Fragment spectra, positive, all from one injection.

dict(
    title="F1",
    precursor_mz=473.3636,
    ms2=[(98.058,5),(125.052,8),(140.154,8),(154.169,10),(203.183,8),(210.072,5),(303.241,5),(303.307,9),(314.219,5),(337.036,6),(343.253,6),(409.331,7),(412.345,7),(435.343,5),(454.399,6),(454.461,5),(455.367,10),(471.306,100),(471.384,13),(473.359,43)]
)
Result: Ion formula probably C30H49O4+. This scan alone may not settle the call. Much of the strong signal is not assigned to this ion. Elutes at 8.7 min.

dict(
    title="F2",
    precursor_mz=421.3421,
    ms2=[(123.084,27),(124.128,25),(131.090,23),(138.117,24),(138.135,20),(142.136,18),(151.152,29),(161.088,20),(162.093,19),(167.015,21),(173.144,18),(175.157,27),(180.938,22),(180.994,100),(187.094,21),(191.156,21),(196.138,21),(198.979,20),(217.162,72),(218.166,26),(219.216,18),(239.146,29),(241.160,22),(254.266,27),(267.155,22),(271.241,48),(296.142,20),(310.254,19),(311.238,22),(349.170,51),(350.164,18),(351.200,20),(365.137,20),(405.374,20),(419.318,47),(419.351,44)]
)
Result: Ion formula probably C30H45O+. This scan alone may not settle the call. Much of the strong signal is not assigned to this ion. Elutes at 8.7 min.

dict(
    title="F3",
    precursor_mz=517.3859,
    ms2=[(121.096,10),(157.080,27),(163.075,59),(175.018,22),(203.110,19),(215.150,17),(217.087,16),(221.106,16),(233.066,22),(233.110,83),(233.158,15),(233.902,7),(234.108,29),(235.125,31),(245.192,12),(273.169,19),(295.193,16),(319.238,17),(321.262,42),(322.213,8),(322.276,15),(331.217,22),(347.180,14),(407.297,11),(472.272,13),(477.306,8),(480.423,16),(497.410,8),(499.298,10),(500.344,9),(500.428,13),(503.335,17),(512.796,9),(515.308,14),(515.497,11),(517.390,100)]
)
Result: Composition C30H54NaO5+; not identified further. This scan alone may not settle the call. Elutes at 8.8 min.

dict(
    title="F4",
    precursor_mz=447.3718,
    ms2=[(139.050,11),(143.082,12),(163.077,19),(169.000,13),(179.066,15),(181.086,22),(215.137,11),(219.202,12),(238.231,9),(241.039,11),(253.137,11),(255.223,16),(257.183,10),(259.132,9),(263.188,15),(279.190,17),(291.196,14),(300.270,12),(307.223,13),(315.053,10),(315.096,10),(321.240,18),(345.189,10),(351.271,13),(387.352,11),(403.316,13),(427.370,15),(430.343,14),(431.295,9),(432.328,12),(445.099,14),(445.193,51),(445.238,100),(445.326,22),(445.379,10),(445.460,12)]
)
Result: Losses from the precursor: HF to 427.370, C2H4O2 to 387.352. Elutes at 8.9 min.

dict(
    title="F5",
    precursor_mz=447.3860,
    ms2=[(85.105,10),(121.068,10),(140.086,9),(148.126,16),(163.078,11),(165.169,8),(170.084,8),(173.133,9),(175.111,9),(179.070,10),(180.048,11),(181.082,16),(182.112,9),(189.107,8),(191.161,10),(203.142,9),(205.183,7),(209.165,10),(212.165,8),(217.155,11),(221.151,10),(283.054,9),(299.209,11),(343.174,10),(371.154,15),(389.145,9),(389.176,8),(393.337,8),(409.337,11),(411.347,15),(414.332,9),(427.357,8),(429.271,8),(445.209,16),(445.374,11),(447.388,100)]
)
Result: Ion formula probably C29H51O3+. This scan alone may not settle the call. Much of the strong signal is not assigned to this ion. Elutes at 8.9 min.

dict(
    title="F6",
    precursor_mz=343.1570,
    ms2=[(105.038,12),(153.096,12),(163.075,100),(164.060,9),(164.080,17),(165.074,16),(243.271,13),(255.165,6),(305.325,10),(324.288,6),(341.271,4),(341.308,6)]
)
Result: [M+H]+ of C20H22O5, probably Di(propylene glycol) dibenzoate, CC(COCC(C)OC(=O)c1ccccc1)OC(=O)c1ccccc1. This scan alone may not settle the call. Elutes at 8.7 min.
Peak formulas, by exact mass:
163.075 C10H11O2+ (piece *CC(C)OC(=O)c1ccccc1)
165.074 C6H13O5+ (loss of C14H10)
Ranked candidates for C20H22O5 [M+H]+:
Di(propylene glycol) dibenzoate, CC(COCC(C)OC(=O)c1ccccc1)OC(=O)c1ccccc1 (0.76)
2-(2-benzoyloxypropoxy)propyl benzoate, CC(COC(=O)c1ccccc1)OCC(C)OC(=O)c1ccccc1 (0.03)
other (0.21)

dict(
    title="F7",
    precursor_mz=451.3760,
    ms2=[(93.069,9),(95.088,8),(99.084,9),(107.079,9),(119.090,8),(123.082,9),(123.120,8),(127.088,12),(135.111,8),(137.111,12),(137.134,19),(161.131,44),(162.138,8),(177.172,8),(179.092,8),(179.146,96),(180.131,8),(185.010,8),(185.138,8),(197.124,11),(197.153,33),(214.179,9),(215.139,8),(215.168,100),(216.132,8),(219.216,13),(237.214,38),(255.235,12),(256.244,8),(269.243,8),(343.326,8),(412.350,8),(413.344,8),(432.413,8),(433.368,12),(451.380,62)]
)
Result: Ion formula probably C28H51O4+. Much of the strong signal is not assigned to this ion. Elutes at 8.7 min.

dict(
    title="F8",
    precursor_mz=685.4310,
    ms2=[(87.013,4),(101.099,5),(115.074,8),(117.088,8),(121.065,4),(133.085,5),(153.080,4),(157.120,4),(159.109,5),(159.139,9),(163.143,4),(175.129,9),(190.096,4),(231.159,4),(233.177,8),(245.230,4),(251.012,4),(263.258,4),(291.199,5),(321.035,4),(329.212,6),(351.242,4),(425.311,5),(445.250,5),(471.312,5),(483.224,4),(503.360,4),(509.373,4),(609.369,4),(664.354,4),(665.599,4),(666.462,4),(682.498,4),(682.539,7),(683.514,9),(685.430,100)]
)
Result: Composition C42H63NaO4P+; not identified further. Another ion of the same compound would help confirm this. Elutes at 8.8 min.

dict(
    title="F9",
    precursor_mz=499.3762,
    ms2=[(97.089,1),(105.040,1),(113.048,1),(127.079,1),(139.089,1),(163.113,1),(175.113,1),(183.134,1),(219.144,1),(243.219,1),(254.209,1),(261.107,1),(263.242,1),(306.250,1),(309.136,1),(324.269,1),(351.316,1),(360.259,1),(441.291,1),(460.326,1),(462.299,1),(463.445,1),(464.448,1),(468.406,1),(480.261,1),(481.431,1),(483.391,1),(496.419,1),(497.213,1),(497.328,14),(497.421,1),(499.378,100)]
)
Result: Ion formula probably C30H52NaO4+. Another ion of the same compound would help confirm this. Elutes at 8.7 min.

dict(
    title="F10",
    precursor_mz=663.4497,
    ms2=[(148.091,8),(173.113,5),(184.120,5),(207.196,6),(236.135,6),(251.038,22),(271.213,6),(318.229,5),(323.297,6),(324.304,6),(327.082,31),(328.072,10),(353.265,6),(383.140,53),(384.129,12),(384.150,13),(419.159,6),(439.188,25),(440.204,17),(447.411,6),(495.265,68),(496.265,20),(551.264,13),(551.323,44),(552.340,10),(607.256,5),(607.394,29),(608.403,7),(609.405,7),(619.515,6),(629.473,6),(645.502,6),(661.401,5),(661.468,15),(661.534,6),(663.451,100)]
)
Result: [M+H]+ of C42H63O4P; best candidate, uncertain: Tris(2,4-di-tert-butylphenyl)phosphate, CC(C)(C)c1ccc(OP(=O)(Oc2ccc(C(C)(C)C)cc2C(C)(C)C)Oc2ccc(C(C)(C)C)cc2C(C)(C)C)c(C(C)(C)C)c1. Elutes at 8.8 min.
Peak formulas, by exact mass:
383.140 C22H24O4P+
495.265 C30H40O4P+ (loss of C12H24)
551.323 C34H48O4P+ (loss of C8H16)
607.394 C38H56O4P+ (loss of C4H8)
609.405 C38H58O4P+ (loss of C4H6)
663.451 precursor
Ranked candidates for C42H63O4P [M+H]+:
Tris(2,4-di-tert-butylphenyl)phosphate, CC(C)(C)c1ccc(OP(=O)(Oc2ccc(C(C)(C)C)cc2C(C)(C)C)Oc2ccc(C(C)(C)C)cc2C(C)(C)C)c(C(C)(C)C)c1 (0.52)
tris(2,6-ditert-butylphenyl) phosphate, CC(C)(C)c1cccc(C(C)(C)C)c1OP(=O)(Oc1c(C(C)(C)C)cccc1C(C)(C)C)Oc1c(C(C)(C)C)cccc1C(C)(C)C (0.04)
other (0.44)

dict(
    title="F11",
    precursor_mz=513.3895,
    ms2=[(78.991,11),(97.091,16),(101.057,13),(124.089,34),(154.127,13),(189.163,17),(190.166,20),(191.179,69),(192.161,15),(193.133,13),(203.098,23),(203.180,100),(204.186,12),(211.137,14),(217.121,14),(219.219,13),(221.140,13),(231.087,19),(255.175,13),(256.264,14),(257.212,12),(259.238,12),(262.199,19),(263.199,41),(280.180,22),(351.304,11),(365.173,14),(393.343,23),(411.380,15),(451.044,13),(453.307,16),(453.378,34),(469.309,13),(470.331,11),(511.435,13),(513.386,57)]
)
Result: Tentative formulas, best first: C28H53N2O6+, score 0.30. Elutes at 9.0 min.

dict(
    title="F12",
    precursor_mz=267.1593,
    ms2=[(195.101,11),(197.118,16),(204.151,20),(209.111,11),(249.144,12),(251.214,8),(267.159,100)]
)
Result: Ion formula probably C15H23O4+. Elutes at 8.9 min.
Peak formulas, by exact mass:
195.101 C11H15O3+ (loss of C4H8O)
197.118 C11H17O3+ (loss of C4H6O)
267.159 precursor
Ranked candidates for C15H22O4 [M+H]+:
apodophyllone, COc1c(C)c(OC)c(C(=O)C(C)C)c(OC)c1C (0.12)
other (0.88)

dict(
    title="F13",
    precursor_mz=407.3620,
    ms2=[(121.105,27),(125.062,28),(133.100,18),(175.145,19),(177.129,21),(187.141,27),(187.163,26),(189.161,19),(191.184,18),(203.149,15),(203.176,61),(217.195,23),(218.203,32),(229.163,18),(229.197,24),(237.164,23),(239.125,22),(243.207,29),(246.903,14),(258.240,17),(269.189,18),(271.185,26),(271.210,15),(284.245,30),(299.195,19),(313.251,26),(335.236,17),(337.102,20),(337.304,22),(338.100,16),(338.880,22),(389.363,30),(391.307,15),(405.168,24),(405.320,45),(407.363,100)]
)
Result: Ion formula probably C30H47+. This scan alone may not settle the call. Much of the strong signal is not assigned to this ion. Elutes at 9.0 min.

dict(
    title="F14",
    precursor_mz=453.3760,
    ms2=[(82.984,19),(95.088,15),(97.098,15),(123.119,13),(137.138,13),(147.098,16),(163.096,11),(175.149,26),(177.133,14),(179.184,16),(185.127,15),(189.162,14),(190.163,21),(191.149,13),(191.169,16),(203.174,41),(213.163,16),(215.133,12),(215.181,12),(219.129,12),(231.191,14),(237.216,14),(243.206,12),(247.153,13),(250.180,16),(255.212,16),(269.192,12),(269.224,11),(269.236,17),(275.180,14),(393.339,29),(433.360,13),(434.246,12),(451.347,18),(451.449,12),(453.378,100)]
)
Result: Ion formula probably C31H49O2+. This scan alone may not settle the call. Much of the strong signal is not assigned to this ion. Elutes at 9.0 min.

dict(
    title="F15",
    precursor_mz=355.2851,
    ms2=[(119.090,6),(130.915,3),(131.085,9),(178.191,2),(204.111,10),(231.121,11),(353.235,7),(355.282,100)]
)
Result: Ion formula probably C21H39O4+. This scan alone may not settle the call. Elutes at 8.9 min.

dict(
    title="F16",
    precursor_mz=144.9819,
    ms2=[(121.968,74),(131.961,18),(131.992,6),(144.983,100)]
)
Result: Composition C5H2N2NaS+; not identified further. This scan alone may not settle the call. Elutes at 8.9 min.

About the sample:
Organism or sample type: Homo sapiens
MS platform: maXis
Extract: 80% methanol
Treatment: decomposition of donor body outdoors
Method: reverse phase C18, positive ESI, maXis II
Clinical group: deceased
Material: skin swab
Project: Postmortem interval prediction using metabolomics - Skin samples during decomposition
